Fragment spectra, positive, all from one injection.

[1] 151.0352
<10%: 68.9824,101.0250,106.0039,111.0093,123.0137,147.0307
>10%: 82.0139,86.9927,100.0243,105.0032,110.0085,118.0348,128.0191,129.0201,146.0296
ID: Likely magnesium adduct ion: MgC5H7N2O2+. Estimated probability 0.79. RT = 0.2 min

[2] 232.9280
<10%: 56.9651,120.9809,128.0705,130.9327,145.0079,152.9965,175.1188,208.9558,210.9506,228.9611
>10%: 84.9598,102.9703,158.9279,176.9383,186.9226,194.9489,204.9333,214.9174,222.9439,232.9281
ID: Likely inorganic or metal-containing ion. Estimated probability 0.80. RT = 0.2 min

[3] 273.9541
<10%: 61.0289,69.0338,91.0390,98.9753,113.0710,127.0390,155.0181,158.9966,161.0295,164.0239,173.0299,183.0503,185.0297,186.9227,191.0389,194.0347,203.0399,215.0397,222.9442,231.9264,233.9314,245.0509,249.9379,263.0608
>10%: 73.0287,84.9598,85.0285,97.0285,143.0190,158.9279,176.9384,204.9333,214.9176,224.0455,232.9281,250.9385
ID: Likely inorganic or metal-containing ion. This scan alone may not settle the call. Estimated probability 0.78. RT = 0.2 min

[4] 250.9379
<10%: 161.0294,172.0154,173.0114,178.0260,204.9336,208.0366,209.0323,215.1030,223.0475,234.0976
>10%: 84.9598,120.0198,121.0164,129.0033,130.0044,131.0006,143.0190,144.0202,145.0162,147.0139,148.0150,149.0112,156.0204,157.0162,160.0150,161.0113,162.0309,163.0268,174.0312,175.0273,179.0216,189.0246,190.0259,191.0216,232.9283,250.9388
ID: Likely inorganic or metal-containing ion. This scan alone may not settle the call. Estimated probability 0.72. RT = 0.2 min

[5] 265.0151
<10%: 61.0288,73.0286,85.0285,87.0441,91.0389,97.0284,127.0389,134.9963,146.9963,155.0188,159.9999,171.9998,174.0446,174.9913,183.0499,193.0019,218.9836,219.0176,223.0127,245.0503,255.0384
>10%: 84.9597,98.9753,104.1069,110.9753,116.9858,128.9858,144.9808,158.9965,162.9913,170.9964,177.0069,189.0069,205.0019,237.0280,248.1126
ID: Likely calcium adduct ion: CaC12H10O3Na+. Estimated probability 0.73. RT = 0.2 min

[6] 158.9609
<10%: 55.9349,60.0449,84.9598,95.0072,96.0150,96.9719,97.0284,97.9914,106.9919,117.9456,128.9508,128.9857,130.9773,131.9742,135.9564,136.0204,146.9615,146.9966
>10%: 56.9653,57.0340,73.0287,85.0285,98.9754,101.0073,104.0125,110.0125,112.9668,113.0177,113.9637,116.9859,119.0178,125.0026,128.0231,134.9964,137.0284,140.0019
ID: Likely inorganic or metal-containing ion. This scan alone may not settle the call. Estimated probability 0.68. RT = 0.2 min

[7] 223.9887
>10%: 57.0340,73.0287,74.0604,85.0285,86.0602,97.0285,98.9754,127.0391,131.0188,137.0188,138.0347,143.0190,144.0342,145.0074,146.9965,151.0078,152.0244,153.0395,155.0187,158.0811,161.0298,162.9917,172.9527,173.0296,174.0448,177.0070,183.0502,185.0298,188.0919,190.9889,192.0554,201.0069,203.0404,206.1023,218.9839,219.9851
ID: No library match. Formula: undetermined. RT = 0.3 min

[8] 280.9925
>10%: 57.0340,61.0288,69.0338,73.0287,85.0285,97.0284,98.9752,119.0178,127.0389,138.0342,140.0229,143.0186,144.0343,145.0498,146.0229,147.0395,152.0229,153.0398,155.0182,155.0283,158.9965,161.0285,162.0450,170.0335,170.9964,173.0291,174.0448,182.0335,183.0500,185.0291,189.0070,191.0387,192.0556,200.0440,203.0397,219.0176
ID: Likely inorganic or metal-containing ion. This scan alone may not settle the call. Estimated probability 0.78. RT = 0.3 min

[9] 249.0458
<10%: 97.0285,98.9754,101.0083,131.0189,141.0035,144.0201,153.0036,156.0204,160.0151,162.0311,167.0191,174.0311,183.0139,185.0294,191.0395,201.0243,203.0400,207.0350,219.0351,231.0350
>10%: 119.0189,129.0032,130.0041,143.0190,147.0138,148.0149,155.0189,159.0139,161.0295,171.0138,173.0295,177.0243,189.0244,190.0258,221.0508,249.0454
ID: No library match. Formula: undetermined. Mass differences fit CO to 221.0508, C2H4O2 to 189.0244. RT = 0.3 min

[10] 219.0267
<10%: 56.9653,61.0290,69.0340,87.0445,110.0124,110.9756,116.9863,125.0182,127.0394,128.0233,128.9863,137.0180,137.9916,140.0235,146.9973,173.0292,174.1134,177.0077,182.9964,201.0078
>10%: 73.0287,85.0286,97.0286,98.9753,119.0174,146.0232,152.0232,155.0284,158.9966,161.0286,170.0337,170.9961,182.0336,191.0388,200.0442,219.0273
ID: Best ion formula, uncertain: C6H12KO6+. Much of the strong signal is not assigned to this ion. RT = 0.3 min

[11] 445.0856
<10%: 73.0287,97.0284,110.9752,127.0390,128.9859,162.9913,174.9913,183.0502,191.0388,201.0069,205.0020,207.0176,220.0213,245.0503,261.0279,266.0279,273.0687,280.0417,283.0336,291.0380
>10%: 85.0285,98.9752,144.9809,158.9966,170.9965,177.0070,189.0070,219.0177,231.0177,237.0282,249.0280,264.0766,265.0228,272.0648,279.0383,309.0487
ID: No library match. Ranked ion formulas (unconfirmed): C11H27O14P2+ (score 0.11, explains 100%). Mass differences fit C6H12O6 to 265.0228. Low-mass fragments fit 127.0390 C6H7O3+, 85.0285 C4H5O2+, 73.0287 C3H5O2+. RT = 0.3 min

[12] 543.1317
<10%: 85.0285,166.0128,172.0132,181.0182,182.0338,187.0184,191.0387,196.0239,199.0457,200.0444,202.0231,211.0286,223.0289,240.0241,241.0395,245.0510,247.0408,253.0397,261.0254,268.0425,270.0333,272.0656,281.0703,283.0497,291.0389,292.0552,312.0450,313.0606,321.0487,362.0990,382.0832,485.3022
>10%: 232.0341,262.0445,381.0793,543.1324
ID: Likely formula C21H28O15 ([M+Na]+, ion C21H28NaO15+). This scan alone may not settle the call. Estimated probability 0.88. RT = 0.3 min

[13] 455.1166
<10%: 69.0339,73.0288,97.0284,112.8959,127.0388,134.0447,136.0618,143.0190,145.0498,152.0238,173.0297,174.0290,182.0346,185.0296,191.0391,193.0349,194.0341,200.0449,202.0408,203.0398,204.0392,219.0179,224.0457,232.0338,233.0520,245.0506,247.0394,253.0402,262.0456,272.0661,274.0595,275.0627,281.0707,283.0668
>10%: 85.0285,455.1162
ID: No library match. Ranked ion formulas (unconfirmed): C14H24N4O11P+ (score 0.26, explains 95%). Low-mass fragments fit 97.0284 C5H5O2+, 85.0285 C4H5O2+, 73.0288 C3H5O2+. RT = 0.3 min

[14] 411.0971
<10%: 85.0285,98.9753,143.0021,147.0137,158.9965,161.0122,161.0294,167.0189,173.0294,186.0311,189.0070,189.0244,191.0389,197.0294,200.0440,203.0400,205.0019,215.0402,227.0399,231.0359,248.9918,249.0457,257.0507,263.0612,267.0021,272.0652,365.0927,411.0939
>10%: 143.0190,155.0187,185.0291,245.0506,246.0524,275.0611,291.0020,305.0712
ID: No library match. Ranked ion formulas (unconfirmed): C16H19N4O7S+ (score 0.35, explains 100%). Low-mass fragments fit 85.0285 C4H5O2+. RT = 0.3 min

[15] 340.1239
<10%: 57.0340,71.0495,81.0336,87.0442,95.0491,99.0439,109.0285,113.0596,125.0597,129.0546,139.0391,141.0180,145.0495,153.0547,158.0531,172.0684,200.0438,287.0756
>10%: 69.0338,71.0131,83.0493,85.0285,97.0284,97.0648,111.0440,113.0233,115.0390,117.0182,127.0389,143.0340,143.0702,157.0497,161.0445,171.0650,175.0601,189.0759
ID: Likely formula C12H18O10 ([M+NH4]+, ion C12H22NO10+). Estimated probability 0.75. RT = 0.3 min.
Chance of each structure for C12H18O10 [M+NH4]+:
- Lepidimoic acid, CC1OC(O)C(OC2OC(C(=O)O)=CC(O)C2O)C(O)C1O: 17%
- CC(O)C(O)C(O)C(C=O)OC1OC(C(=O)O)=CC(O)C1O: 3%
- other: 80%

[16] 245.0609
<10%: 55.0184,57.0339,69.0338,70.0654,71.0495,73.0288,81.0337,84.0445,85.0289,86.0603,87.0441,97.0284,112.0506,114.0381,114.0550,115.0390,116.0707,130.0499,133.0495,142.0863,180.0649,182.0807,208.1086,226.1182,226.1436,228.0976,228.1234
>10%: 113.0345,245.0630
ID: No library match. Formula: undetermined. Low-mass fragments fit 113.0345 C4H5N2O2+, 84.0445 C4H6NO+, 70.0654 C4H8N+. RT = 0.4 min

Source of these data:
Organism: Mus musculus
MS platform: Q Exactive
Study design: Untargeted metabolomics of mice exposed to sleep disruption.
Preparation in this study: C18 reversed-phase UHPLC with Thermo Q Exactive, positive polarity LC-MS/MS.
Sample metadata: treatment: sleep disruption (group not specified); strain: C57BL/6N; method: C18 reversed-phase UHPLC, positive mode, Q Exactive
Project: ONR MouseStudy
MassIVE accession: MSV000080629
